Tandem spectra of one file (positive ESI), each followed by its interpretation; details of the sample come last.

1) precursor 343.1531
strong (>30%): 163.0736 [C10H11O2+]
medium (5-30%): 105.0326 [C7H5O+] 106.0353 164.0773 183.0980 221.1183 [C13H17O3+]
weak (<5%): 110.0662 165.0728 184.0991 203.0836 209.1547 239.1324 267.0503 284.2758 297.1496 301.1281 302.0223 309.0910 319.0016 324.2285 326.0066 327.1399 327.1707
Assignment: Tentatively Di(propylene glycol) dibenzoate, CC(COCC(C)OC(=O)c1ccccc1)OC(=O)c1ccccc1 or a related isomer (C20H22O5, [M+H]+). A better scan would help confirm this. tR 83 s.
Chance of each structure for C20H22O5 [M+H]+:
0.47 Di(propylene glycol) dibenzoate, CC(COCC(C)OC(=O)c1ccccc1)OC(=O)c1ccccc1
0.16 2-(2-benzoyloxypropoxy)propyl benzoate, CC(COC(=O)c1ccccc1)OCC(C)OC(=O)c1ccccc1
0.05 3-(3-benzoyloxypropoxy)propyl benzoate, O=C(OCCCOCCCOC(=O)c1ccccc1)c1ccccc1
0.05 2-(1-benzoyloxypropan-2-yloxy)propyl benzoate, CC(COC(=O)c1ccccc1)OC(C)COC(=O)c1ccccc1
0.27 not listed

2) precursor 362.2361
strong (>30%): 105.0323 [C7H5O+] 163.0737 [C10H11O2+]
medium (5-30%): 164.0773 251.1944 308.2185 [C18H30NO3+ (loss of C3H2O)] 326.2326
weak (<5%): 91.0560 109.0968 121.0641 135.0413 145.0580 167.0723 199.1898 208.0234 211.1145 215.1460 225.0977 227.1666 231.1604 233.1840 235.0827 237.8001 248.1378 249.1002 267.1901 268.1822 272.9864 295.1960 296.9681 301.0984 303.1014 325.1620 334.1264 338.1067 344.1877 345.1843
Assignment: Ion formula probably C21H32NO4+. tR 187 s.

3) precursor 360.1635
strong (>30%): 163.0743 [C10H11O2+]
medium (5-30%): 105.0318 [C7H5O+] 164.0760
weak (<5%): 92.0604 93.1145 103.0548 106.0345 120.0730 123.0387 125.0937 135.0344 151.0793 165.0786 167.0261 193.9662 199.0973 203.1404 211.0791 212.0486 213.0486 219.0833 221.1155 233.0505 241.9911 247.0835 249.0594 250.0832 251.1314 262.0479 263.0595 271.0780 273.0521 298.0518 314.2049 321.1161 325.0634
Assignment: Ion formula probably C16H26NO8+. A better scan would help confirm this. tR 152 s.

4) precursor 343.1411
strong (>30%): 105.0319 [C7H5O+] 163.0734 [C10H11O2+]
medium (5-30%): 93.0435 106.0339 143.0560 164.0763
weak (<5%): 95.0835 [C7H11+] 201.1221 203.0327 215.1022 241.9940 257.0735 275.0398 275.1685 295.0184 341.2321
Assignment: Ion formula probably C16H23O8+. This ion alone may not settle the call. tR 115 s.

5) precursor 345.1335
strong (>30%): 105.0315 [C7H5O+] 163.0741 [C10H11O2+]
medium (5-30%): 125.0604 [C7H9O2+] 127.0403 164.0763 181.0470 [C9H9O4+] 204.0482 211.0758 [C14H11O2+] 213.0428 231.0637 [C13H11O4+]
weak (<5%): 106.0451 115.0524 117.0704 123.0828 138.9952 165.0535 [C9H9O3+] 165.0714 172.1323 183.0889 187.0784 194.0742 199.0916 203.0809 205.0661 207.0782 212.0833 215.0323 233.0990 243.1398 263.1018 264.0794 267.9120 276.1390 293.1705 307.1960 327.0845
Assignment: Ion formula probably C19H21O6+. tR 157 s.

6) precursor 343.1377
strong (>30%): 105.0313 [C7H5O+] 163.0738 [C10H11O2+]
medium (5-30%): 99.9421 111.0155 137.0284 164.0775 181.0793 183.1001 [C10H15O3+] 228.1562 244.9907 255.0530 257.2167 268.1754 283.1273 301.0105 309.1536 323.0301 323.1230 325.2135
weak (<5%): 185.1132
Assignment: Ion formula probably C16H23O8+. This ion alone may not settle the call. tR 49 s.

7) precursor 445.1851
strong (>30%): 247.1297 265.1423
medium (5-30%): 95.0855 [C7H11+] 103.0548 [C8H7+] 105.0705 [C8H9+] 111.0409 [C4H8NaO2+] 120.0534 121.1035 121.9671 123.0758 [C6H12NaO+] 145.0413 147.0794 [C10H11O+] 155.0665 [C6H12NaO3+] 160.0928 161.0601 [C10H9O2+] 165.0943 171.1157 [C13H15+] 175.0732 183.1158 [C14H15+] 184.0776 193.0839 199.1141 229.0433 [C11H10NaO4+] 235.1311 248.1368 265.1821 266.1155 266.1469 267.1496 295.0901 [C16H16NaO4+] 297.6846 311.1217 [C17H20NaO4+] 313.1027 [C16H18NaO5+] 361.1105 373.1709 442.7972
Assignment: Ion formula probably C22H30NaO8+. A better scan would help confirm this. tR 147 s.

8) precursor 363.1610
strong (>30%): 105.0314 [C7H5O+] 137.0569 163.0743 164.0775
medium (5-30%): 94.0394 103.0552 106.0337 107.0361 121.0615 122.0337 123.0473 125.0624 127.1118 [C8H15O+] 129.0603 133.0634 138.0616 141.1291 145.0636 155.0638 175.0756 179.1049 191.0007 199.0044 [C8H4FO5+] 199.1447 [C15H19+] 234.1532 251.0995 269.1008 282.0948 291.1481 291.1956 301.1071 [C17H17O5+ (loss of C3H7F)] 313.1498 327.1595 329.1743 357.2066 361.1327
Assignment: Ion formula probably C20H24FO5+. A better scan would help confirm this. tR 175 s.

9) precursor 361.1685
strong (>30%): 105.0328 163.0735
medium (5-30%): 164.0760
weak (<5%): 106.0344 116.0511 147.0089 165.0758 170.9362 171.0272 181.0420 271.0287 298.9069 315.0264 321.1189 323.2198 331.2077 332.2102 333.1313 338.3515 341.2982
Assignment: Ion formula probably C16H26NO8+. What was isolated is the M+1 isotope of that ion. tR 109 s.

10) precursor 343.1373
strong (>30%): 105.0319 [C7H5O+] 163.0739 [C10H11O2+]
medium (5-30%): 164.0763 183.0934
weak (<5%): 106.0350 169.1991 182.0877 209.0052 240.2220 266.1479 285.0842 293.0853 301.1419 309.2133 314.8782 341.2856
Assignment: Ion formula probably C16H23O8+. This ion alone may not settle the call. tR 81 s.

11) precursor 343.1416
strong (>30%): 105.0320 [C7H5O+] 163.0737 [C10H11O2+]
medium (5-30%): 115.0528 [C9H7+] 164.0782 181.0464 341.1817
weak (<5%): 120.0796 121.0641 [C8H9O+] 127.0358 133.0618 [C4H9N2O3+] 137.0542 147.0740 149.0044 169.1164 184.0533 186.0547 189.0962 [C6H13N4O3+] 195.0531 202.0678 211.0712 [C9H11N2O4+] 212.0805 216.0101 221.1155 225.0891 [C15H13O2+] 227.0708 [C14H11O3+] 227.1277 236.0771 259.0762 263.1627 281.0770 300.9937 301.1329 305.0880 309.1120 312.0799 313.0570
Assignment: Ion formula probably C17H19N4O4+. A better scan would help confirm this. tR 152 s.

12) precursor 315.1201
strong (>30%): 149.0579 [C9H9O2+ (*CCOC(=O)c1ccccc1)]
medium (5-30%): 105.0317 [C7H5O+ benzoyl] 106.0368 150.0601 177.0885 [C11H13O2+]
weak (<5%): 123.1136 143.0464 [C10H7O+] 149.1087 157.8991 169.0801 178.0984 182.0611 209.0828 209.1144 220.9351 249.0718 254.9104 258.0274 259.0408 262.0993 290.0195 291.1959 295.0320 299.1259 299.1923 313.0252 313.1905
Assignment: [M+H]+ of C18H18O5, probably Diethylene glycol dibenzoate, O=C(OCCOCCOC(=O)c1ccccc1)c1ccccc1. tR 112 s.
Chance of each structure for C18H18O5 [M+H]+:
0.83 Diethylene glycol dibenzoate, O=C(OCCOCCOC(=O)c1ccccc1)c1ccccc1
0.17 not listed

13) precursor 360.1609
strong (>30%): 163.0734 [C10H11O2+]
medium (5-30%): 105.0324 [C7H5O+] 164.0782
weak (<5%): 147.0499 165.0847 200.0578 201.0488 211.0885 217.0720 245.0967 315.2770 319.0301 321.1037 327.1743 327.2067
Assignment: Ion C16H26NO8+, likely [M+NH4]+ of C16H22O8; structure open. A better scan would help confirm this. tR 89 s.

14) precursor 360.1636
strong (>30%): 163.0742 [C10H11O2+]
medium (5-30%): 105.0320 [C7H5O+] 164.0765
weak (<5%): 106.0349
Assignment: Ion C16H26NO8+, likely [M+NH4]+ of C16H22O8; structure open. A better scan would help confirm this. tR 52 s.

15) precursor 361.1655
strong (>30%): 105.0319 [C7H5O+] 163.0742 [C10H11O2+] 164.0758
medium (5-30%): 106.0352
weak (<5%): 91.0541 104.0015 107.0383 114.1036 116.0551 121.0685 152.9987 163.1992 167.0698 169.0906 171.0793 181.0448 183.0050 187.0730 236.1749 240.1574 245.1155 251.1188 252.1595 273.0554 295.0389 301.1385 321.1057 331.2254 333.0733 341.2336 342.1988 344.1729 358.9753 359.1144
Assignment: Ion formula probably C20H25O6+. This ion alone may not settle the call. tR 141 s.

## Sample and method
Species: Homo sapiens
Mass spectrometer: maXis
Material: skin swab
Title: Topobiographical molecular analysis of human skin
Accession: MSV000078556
